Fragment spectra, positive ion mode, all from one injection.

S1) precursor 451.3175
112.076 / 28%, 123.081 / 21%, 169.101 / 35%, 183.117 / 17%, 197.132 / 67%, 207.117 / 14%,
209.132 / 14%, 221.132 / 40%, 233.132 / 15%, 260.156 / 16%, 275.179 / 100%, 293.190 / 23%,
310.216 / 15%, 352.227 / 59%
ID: Low-mass fragments fit 169.101 C13H13+. No formula scored well. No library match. Observed at 278 s.

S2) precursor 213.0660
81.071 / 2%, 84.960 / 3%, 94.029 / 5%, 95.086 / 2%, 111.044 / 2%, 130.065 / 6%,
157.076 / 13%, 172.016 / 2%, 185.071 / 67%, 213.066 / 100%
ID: Losses from the precursor: CO to 185.071. Peaks explained: 185.071 C11H9N2O+, 157.076 C10H9N2+, 130.065 C9H8N+, 94.029 C5H4NO+. Likely formula C12H8N2O2 ([M+H]+, ion C12H9N2O2+). Observed at 278 s.
Possible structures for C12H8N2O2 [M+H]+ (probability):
  2-Amino-3H-phenoxazin-3-one, Nc1cc2nc3ccccc3oc-2cc1=O 0.25
  other 0.75

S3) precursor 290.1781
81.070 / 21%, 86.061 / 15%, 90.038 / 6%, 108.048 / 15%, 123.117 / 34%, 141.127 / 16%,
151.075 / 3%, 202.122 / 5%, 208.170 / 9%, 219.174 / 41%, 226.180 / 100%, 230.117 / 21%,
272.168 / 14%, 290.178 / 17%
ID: Losses from the precursor: H2O to 272.168. Low-mass fragments fit 123.117 C9H15+, 86.061 C4H8NO+, 81.070 C6H9+. No formula scored well. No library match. Observed at 290 s.

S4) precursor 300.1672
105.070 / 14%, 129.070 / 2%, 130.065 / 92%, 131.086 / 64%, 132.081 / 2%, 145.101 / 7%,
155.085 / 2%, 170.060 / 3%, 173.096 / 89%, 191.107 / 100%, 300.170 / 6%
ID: Low-mass fragments fit 131.086 C10H11+, 130.065 C9H8N+, 105.070 C8H9+. Possible markers: 130.065 (indole methylene). No formula scored well. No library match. Observed at 262 s.

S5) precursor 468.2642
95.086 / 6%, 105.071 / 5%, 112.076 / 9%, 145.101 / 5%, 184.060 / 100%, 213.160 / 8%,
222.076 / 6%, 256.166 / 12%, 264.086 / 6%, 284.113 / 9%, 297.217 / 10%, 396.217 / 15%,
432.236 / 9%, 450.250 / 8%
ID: Low-mass fragments fit 145.101 C11H13+, 95.086 C7H11+. No formula scored well. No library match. Observed at 262 s.

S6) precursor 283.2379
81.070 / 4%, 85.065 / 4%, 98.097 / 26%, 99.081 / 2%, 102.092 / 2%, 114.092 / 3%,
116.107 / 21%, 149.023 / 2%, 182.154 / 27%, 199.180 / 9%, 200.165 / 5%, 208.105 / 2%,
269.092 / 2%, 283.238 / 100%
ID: Fragments: 182.154 C11H20NO+, 116.107 C6H14NO+, 98.097 C6H12N+. Ion formula probably C16H31N2O2+. Observed at 254 s.

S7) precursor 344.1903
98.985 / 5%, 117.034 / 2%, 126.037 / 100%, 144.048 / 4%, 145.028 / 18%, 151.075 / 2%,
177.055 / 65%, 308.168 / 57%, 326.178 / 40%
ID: Tentative formulas, best first: C17H30NO4S+ (90% of fragment height). The first would be C17H29NO4S as [M+H]+. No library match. Observed at 275 s.

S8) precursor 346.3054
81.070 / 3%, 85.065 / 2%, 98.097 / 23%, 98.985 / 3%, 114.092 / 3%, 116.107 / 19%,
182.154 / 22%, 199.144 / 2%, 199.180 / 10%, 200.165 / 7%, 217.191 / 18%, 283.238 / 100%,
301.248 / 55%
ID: Losses from the precursor: C2H7N to 301.248. Low-mass fragments fit 98.097 C6H12N+. Tentative formulas, best first: C18H40N3O3+ (90% of fragment height). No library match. Observed at 259 s.

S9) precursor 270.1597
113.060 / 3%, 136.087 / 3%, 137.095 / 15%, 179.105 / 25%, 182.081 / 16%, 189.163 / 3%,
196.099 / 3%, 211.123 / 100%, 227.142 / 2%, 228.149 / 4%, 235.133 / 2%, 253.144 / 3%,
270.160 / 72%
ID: Ion formula probably C16H20N3O+. Another ion of the same compound would help confirm this. Observed at 284 s.

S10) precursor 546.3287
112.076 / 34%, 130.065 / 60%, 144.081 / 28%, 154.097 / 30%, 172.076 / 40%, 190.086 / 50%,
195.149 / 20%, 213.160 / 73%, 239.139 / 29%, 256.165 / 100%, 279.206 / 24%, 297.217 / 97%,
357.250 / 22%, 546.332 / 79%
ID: Low-mass fragments fit 154.097 C7H12N3O+, 144.081 C10H10N+, 130.065 C9H8N+. Possible markers: 130.065 (indole methylene). No formula scored well. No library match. Observed at 276 s.

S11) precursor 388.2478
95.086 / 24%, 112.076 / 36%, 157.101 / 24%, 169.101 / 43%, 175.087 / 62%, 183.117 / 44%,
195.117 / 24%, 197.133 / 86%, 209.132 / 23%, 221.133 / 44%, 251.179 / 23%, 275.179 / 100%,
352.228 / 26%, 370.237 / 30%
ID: Losses from the precursor: H2O to 370.237, 2 H2O to 352.228. Main product ions: 275.179 C21H23+, 197.133 C15H17+, 183.117 C14H15+. Likely formula C23H33NO4 ([M+H]+, ion C23H34NO4+). Observed at 279 s.

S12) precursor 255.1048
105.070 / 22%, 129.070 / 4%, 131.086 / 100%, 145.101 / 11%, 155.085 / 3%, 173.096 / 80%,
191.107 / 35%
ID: Tentative formulas, best first: C13H19O3S+ (95% of fragment height). Assuming C13H19O3S+: peaks explained: 191.107 C12H15O2+, 173.096 C12H13O+, 131.086 C10H11+, 105.070 C8H9+. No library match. Observed at 262 s.

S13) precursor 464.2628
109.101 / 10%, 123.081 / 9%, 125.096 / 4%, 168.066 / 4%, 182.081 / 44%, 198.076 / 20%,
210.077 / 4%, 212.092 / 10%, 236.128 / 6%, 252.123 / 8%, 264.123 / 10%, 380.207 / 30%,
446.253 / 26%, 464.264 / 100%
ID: Losses from the precursor: H2O to 446.253. Peaks explained: 446.253 C25H36NO6+, 380.207 C20H30NO6+, 198.076 C9H12NO4+, 182.081 C9H12NO3+. Ion formula probably C25H38NO7+. Observed at 255 s.

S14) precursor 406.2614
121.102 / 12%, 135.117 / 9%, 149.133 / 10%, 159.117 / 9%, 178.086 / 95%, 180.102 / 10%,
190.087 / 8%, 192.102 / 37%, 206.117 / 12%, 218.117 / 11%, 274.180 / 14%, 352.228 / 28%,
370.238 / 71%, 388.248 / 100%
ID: Peaks explained: 388.248 C23H34NO4+, 370.238 C23H32NO3+, 352.228 C23H30NO2+, 274.180 C17H24NO2+, 192.102 C11H14NO2+, 178.086 C10H12NO2+. Ion formula probably C23H36NO5+. Observed at 285 s.

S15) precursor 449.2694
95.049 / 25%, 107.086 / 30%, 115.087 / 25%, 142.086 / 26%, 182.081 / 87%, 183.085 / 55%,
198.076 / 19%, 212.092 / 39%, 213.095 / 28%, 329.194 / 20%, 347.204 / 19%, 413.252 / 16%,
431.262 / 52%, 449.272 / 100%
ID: Low-mass fragments fit 115.087 C5H11N2O+, 107.086 C8H11+. No formula scored well. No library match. Observed at 289 s.

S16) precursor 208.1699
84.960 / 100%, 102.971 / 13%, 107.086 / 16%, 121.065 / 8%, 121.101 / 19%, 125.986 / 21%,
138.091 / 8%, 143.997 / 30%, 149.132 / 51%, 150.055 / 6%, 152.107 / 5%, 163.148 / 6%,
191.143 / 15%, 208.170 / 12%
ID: Losses from the precursor: NH3 to 191.143. Ion formula probably C13H22NO+. Some main peaks are unassigned, so the spectrum may be mixed. Observed at 287 s.

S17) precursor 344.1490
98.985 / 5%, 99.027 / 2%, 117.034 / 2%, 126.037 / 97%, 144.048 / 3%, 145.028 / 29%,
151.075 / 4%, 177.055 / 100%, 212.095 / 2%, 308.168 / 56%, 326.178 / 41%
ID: Assigned ions: 177.055 C10H9O3+, 145.028 C9H5O2+. The ion is C19H22NO5+. Some main peaks are unassigned, so the spectrum may be mixed. Observed at 274 s.

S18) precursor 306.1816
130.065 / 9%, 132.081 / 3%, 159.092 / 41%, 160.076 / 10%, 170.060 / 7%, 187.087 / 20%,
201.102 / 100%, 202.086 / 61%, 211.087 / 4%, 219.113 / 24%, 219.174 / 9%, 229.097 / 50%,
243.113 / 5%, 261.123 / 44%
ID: Losses from the precursor: C2H7N to 261.123. Ion formula probably C16H24N3O3+. This scan alone may not settle the call. Observed at 277 s.

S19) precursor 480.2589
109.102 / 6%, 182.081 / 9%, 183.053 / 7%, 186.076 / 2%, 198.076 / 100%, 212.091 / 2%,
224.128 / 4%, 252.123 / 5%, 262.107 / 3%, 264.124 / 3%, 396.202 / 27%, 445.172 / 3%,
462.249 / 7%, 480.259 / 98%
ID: Ion formula probably C26H34N5O4+. This scan alone may not settle the call. Observed at 257 s.

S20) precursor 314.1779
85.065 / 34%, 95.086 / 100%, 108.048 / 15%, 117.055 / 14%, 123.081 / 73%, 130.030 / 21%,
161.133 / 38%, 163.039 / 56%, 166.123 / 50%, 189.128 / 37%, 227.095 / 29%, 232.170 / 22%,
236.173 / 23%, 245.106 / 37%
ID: Low-mass fragments fit 161.133 C12H17+, 95.086 C7H11+, 85.065 C5H9O+. Tentative formulas, best first: C16H28NO3S+ (81% of fragment height). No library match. Observed at 287 s.

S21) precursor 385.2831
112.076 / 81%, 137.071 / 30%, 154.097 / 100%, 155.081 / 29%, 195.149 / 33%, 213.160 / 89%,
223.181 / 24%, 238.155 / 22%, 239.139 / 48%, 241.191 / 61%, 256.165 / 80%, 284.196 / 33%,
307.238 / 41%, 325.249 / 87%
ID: Low-mass fragments fit 154.097 C7H12N3O+. No formula scored well. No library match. Observed at 288 s.

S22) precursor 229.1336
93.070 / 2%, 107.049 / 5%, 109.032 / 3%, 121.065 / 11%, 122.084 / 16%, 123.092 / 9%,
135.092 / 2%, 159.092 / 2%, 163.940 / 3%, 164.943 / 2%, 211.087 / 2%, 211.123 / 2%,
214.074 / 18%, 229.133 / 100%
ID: Losses from the precursor: H2O to 211.123. Fragment formulas: 123.092 C7H11N2+, 121.065 C8H9O+, 107.049 C7H7O+. Likely formula C14H16N2O ([M+H]+, ion C14H17N2O+). Observed at 280 s.

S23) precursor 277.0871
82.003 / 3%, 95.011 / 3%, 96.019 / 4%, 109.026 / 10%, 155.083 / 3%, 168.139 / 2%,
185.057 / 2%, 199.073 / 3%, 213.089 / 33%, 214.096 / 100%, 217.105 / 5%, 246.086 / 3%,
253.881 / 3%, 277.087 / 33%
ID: Tentative formulas, best first: C13H18NaO3S+ (74% of fragment height). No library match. Observed at 263 s.

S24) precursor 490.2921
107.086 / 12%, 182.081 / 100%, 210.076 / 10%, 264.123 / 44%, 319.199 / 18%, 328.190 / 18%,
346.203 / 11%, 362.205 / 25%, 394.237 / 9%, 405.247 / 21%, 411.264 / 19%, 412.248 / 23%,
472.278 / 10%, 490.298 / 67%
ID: Tentative formulas, best first: C22H46NNaO7P+ (100% of fragment height). The first would be C22H46NO7P as [M+Na]+. Assuming C22H46NNaO7P+: main product ions: 412.248 C18H39NO7P+, 411.264 C21H41NaO4P+, 328.190 C13H31NO6P+, 182.081 C9H12NO3+. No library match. Observed at 262 s.

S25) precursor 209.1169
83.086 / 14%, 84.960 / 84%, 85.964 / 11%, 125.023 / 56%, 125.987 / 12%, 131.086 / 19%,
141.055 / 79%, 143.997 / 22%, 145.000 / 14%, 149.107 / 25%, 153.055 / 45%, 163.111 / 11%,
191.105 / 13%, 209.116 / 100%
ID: Losses from the precursor: H2O to 191.105, CH2O2 to 163.111, C4H8 to 153.055, C5H8 to 141.055. The ion is C12H17O3+. Observed at 265 s.
Possible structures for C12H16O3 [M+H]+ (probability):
  Primin, CCCCCC1=CC(=O)C=C(OC)C1=O 0.07
  COC1=C2CCCC(=O)C2(C)CCC1=O 0.04
  COC1=CC(=O)C2C(O)=C1CCC2(C)C 0.04
  other 0.85

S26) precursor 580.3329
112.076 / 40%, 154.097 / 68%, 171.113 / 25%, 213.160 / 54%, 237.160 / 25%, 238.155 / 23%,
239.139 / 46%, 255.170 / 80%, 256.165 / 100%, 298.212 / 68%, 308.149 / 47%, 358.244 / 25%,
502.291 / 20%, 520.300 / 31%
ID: Low-mass fragments fit 154.097 C7H12N3O+. No formula scored well. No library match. Observed at 257 s.

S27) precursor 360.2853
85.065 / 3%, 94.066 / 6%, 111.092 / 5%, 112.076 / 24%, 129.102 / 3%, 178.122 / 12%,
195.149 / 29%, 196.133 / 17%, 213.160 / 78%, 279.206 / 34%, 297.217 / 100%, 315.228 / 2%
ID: Ion formula probably C18H38N3O4+. Observed at 257 s.

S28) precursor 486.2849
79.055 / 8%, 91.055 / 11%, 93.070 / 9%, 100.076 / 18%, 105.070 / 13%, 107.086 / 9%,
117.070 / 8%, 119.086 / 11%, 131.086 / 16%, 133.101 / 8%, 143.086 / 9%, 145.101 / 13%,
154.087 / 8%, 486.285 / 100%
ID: Likely formula C28H39NO6 ([M+H]+, ion C28H40NO6+). Observed at 255 s.

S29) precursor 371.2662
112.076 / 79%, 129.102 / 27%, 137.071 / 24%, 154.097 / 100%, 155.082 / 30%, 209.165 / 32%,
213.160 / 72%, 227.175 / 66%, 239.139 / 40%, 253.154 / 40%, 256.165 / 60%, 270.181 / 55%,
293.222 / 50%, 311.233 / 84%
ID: Low-mass fragments fit 154.097 C7H12N3O+. Tentative formulas, best first: C18H35N4O4+ (100% of fragment height). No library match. Observed at 272 s.

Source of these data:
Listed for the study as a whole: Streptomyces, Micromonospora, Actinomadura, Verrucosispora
MS platform: Q Exactive
Medium: medium A1
Extract: ethyl acetate
Strain: PTE-034
Material: bacterial culture crude extract
Time: 7 days
Method: Q Exactive, C18, positive mode
Title: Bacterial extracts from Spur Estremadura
